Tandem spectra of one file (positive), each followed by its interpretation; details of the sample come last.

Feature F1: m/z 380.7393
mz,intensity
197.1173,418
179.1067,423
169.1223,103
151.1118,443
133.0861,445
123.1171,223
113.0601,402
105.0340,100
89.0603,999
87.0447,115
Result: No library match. Formula: undetermined. Fragments with one fitting formula: 123.1171 C9H15+, 113.0601 C6H9O2+, 89.0603 C4H9O2+, 87.0447 C4H7O2+. Commonly read as 89.0603 (polyethylene glycol unit), though other structures fit. Observed at 9.6 min.

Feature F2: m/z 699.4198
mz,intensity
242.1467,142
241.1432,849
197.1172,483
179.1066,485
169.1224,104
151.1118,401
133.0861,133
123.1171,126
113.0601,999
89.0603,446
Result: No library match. Formula: undetermined. Fragments with one fitting formula: 123.1171 C9H15+, 113.0601 C6H9O2+, 89.0603 C4H9O2+. Commonly read as 89.0603 (polyethylene glycol unit), though other structures fit. Observed at 9.6 min.

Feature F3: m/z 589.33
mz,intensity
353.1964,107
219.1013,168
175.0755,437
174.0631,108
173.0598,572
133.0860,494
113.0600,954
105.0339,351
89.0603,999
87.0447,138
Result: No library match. Formula: undetermined. Fragments with one fitting formula: 113.0600 C6H9O2+, 89.0603 C4H9O2+, 87.0447 C4H7O2+. Commonly read as 89.0603 (polyethylene glycol unit), though other structures fit. Observed at 9.8 min.

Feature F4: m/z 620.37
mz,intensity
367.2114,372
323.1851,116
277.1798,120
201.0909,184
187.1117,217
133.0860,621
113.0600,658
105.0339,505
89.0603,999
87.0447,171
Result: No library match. Formula: undetermined. Fragments with one fitting formula: 113.0600 C6H9O2+, 89.0603 C4H9O2+, 87.0447 C4H7O2+. Commonly read as 89.0603 (polyethylene glycol unit), though other structures fit. Observed at 9.8 min.

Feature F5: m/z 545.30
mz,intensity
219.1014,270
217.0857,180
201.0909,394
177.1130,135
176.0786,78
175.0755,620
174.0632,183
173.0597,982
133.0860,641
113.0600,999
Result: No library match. Formula: undetermined. Fragments with one fitting formula: 113.0600 C6H9O2+. Observed at 9.8 min.

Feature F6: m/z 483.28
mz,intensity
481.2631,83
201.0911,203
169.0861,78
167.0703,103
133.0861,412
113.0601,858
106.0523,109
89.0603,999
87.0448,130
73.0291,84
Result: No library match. Formula: undetermined. Fragments with one fitting formula: 113.0601 C6H9O2+, 89.0603 C4H9O2+, 87.0448 C4H7O2+, 73.0291 C3H5O2+. Commonly read as 89.0603 (polyethylene glycol unit), though other structures fit. Observed at 9.7 min.

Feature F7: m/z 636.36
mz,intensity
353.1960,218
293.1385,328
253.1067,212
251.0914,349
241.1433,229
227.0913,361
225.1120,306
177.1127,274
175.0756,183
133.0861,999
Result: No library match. Formula: undetermined. Observed at 9.7 min.

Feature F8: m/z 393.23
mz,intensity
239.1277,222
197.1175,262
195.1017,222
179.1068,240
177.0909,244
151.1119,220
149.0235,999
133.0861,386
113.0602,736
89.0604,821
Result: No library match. Formula: undetermined. Fragments with one fitting formula: 113.0602 C6H9O2+, 89.0604 C4H9O2+. Commonly read as 89.0604 (polyethylene glycol unit), though other structures fit. Observed at 9.6 min.

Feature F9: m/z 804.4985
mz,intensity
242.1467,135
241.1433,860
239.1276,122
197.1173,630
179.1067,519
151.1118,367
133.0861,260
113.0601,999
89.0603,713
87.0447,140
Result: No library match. Formula: undetermined. Fragments with one fitting formula: 113.0601 C6H9O2+, 89.0603 C4H9O2+, 87.0447 C4H7O2+. Commonly read as 89.0603 (polyethylene glycol unit), though other structures fit. Observed at 9.8 min.

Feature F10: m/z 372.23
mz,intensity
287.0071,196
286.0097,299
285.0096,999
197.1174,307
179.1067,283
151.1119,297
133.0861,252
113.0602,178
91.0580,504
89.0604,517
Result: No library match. Formula: undetermined. Fragments with one fitting formula: 113.0602 C6H9O2+, 89.0604 C4H9O2+. Commonly read as 89.0604 (polyethylene glycol unit), though other structures fit. Observed at 9.7 min.

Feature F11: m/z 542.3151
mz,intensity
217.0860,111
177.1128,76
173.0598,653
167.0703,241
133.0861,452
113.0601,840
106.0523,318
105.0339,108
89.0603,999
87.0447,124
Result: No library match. Formula: undetermined. Fragments with one fitting formula: 113.0601 C6H9O2+, 89.0603 C4H9O2+, 87.0447 C4H7O2+. Commonly read as 89.0603 (polyethylene glycol unit), though other structures fit. Observed at 9.7 min.

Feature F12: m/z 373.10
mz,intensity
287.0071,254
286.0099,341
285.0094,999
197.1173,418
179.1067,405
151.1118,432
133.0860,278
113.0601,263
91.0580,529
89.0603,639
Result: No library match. Formula: undetermined. Fragments with one fitting formula: 113.0601 C6H9O2+, 89.0603 C4H9O2+. Commonly read as 89.0603 (polyethylene glycol unit), though other structures fit. Observed at 9.7 min.

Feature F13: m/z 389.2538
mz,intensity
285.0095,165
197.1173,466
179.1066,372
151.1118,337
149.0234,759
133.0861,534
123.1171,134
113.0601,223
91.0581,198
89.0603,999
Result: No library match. Formula: undetermined. Fragments with one fitting formula: 123.1171 C9H15+, 113.0601 C6H9O2+, 89.0603 C4H9O2+. Commonly read as 89.0603 (polyethylene glycol unit), though other structures fit. Observed at 9.7 min.

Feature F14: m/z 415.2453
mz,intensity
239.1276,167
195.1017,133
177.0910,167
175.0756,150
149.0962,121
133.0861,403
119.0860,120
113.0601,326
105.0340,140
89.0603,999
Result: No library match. Formula: undetermined. Fragments with one fitting formula: 119.0860 C9H11+, 113.0601 C6H9O2+, 89.0603 C4H9O2+. Commonly read as 89.0603 (polyethylene glycol unit), though other structures fit. Observed at 9.8 min.

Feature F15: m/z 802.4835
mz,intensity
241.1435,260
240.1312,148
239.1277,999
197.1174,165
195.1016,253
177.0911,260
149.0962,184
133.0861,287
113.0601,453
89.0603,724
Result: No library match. Formula: undetermined. Fragments with one fitting formula: 113.0601 C6H9O2+, 89.0603 C4H9O2+. Commonly read as 89.0603 (polyethylene glycol unit), though other structures fit. Observed at 9.6 min.

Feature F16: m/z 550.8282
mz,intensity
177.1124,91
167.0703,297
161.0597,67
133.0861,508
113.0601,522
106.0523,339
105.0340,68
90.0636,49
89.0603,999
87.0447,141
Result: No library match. Formula: undetermined. Fragments with one fitting formula: 113.0601 C6H9O2+, 89.0603 C4H9O2+, 87.0447 C4H7O2+. Commonly read as 89.0603 (polyethylene glycol unit), though other structures fit. Observed at 9.7 min.

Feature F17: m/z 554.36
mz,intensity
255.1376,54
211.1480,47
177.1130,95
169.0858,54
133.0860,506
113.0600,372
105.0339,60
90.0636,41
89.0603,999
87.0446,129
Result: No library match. Formula: undetermined. Fragments with one fitting formula: 113.0600 C6H9O2+, 89.0603 C4H9O2+, 87.0446 C4H7O2+. Commonly read as 89.0603 (polyethylene glycol unit), though other structures fit. Observed at 9.8 min.

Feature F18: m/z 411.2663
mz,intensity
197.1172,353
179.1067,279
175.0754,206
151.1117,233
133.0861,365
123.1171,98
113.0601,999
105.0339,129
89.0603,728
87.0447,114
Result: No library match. Formula: undetermined. Fragments with one fitting formula: 123.1171 C9H15+, 113.0601 C6H9O2+, 89.0603 C4H9O2+, 87.0447 C4H7O2+. Commonly read as 89.0603 (polyethylene glycol unit), though other structures fit. Observed at 9.9 min.

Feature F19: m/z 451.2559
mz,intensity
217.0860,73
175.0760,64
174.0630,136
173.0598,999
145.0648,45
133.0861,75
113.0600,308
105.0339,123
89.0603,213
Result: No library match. Formula: undetermined. Fragments with one fitting formula: 113.0600 C6H9O2+, 89.0603 C4H9O2+. Commonly read as 89.0603 (polyethylene glycol unit), though other structures fit. Observed at 9.8 min.

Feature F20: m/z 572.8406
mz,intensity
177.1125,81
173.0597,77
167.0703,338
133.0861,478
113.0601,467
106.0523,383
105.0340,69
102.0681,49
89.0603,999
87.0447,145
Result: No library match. Formula: undetermined. Fragments with one fitting formula: 113.0601 C6H9O2+, 89.0603 C4H9O2+, 87.0447 C4H7O2+. Commonly read as 89.0603 (polyethylene glycol unit), though other structures fit. Observed at 9.8 min.

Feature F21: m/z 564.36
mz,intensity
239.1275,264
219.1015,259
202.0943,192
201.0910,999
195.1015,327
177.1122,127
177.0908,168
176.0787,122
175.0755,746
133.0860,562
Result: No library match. Formula: undetermined. Observed at 9.9 min.

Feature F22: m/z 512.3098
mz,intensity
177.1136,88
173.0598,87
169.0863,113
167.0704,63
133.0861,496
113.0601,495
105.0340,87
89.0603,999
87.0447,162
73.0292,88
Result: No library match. Formula: undetermined. Fragments with one fitting formula: 113.0601 C6H9O2+, 89.0603 C4H9O2+, 87.0447 C4H7O2+, 73.0292 C3H5O2+. Commonly read as 89.0603 (polyethylene glycol unit), though other structures fit. Observed at 9.8 min.

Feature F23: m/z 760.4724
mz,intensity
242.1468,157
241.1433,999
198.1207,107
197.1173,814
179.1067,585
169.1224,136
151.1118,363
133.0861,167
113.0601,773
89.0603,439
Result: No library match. Formula: undetermined. Fragments with one fitting formula: 113.0601 C6H9O2+, 89.0603 C4H9O2+. Commonly read as 89.0603 (polyethylene glycol unit), though other structures fit. Observed at 9.8 min.

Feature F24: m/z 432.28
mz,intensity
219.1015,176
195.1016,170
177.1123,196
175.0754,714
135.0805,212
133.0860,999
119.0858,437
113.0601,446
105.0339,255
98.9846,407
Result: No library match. Formula: undetermined. Fragments with one fitting formula: 119.0858 C9H11+, 113.0601 C6H9O2+. Observed at 9.8 min.

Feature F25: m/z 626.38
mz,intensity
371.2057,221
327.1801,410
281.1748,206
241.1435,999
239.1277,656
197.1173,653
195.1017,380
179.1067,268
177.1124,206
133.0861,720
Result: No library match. Formula: undetermined. Observed at 9.8 min.

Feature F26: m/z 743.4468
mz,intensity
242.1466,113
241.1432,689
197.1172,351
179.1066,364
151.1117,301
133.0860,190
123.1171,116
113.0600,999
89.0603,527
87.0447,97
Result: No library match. Formula: undetermined. Fragments with one fitting formula: 123.1171 C9H15+, 113.0600 C6H9O2+, 89.0603 C4H9O2+, 87.0447 C4H7O2+. Commonly read as 89.0603 (polyethylene glycol unit), though other structures fit. Observed at 9.7 min.

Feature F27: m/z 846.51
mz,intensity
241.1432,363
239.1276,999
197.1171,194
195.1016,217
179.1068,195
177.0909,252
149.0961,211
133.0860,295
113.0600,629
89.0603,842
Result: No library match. Formula: undetermined. Fragments with one fitting formula: 113.0600 C6H9O2+, 89.0603 C4H9O2+. Commonly read as 89.0603 (polyethylene glycol unit), though other structures fit. Observed at 9.8 min.

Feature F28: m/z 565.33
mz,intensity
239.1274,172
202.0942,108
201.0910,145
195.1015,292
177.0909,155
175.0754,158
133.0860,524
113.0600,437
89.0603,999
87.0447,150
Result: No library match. Formula: undetermined. Fragments with one fitting formula: 113.0600 C6H9O2+, 89.0603 C4H9O2+, 87.0447 C4H7O2+. Commonly read as 89.0603 (polyethylene glycol unit), though other structures fit. Observed at 9.9 min.

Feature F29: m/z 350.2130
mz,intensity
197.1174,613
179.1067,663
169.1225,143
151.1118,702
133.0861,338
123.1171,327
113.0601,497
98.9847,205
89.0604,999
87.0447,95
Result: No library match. Formula: undetermined. Fragments with one fitting formula: 123.1171 C9H15+, 113.0601 C6H9O2+, 89.0604 C4H9O2+, 87.0447 C4H7O2+. Commonly read as 89.0604 (polyethylene glycol unit), though other structures fit. Observed at 9.6 min.

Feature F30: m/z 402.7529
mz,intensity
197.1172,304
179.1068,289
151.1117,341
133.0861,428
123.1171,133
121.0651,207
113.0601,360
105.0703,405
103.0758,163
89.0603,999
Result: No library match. Formula: undetermined. Fragments with one fitting formula: 123.1171 C9H15+, 121.0651 C8H9O+, 113.0601 C6H9O2+, 105.0703 C8H9+, 103.0758 C5H11O2+, 89.0603 C4H9O2+. Commonly read as 89.0603 (polyethylene glycol unit), though other structures fit. Observed at 9.8 min.

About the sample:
Organism: Theonella swinhoei
Instrument: Q Exactive
Study design: Extracts of Theonella swinhoei (white chemotype) sponges from Israel and Japan were analysed by LC-MS to study production of theonellamide peptides. Runs cover whole sponge, separated cell fractions and different extraction or acquisition settings.
Preparation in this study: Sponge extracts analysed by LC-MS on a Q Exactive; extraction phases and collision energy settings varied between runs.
Data set: Theonella swinhoei (white chemotype)
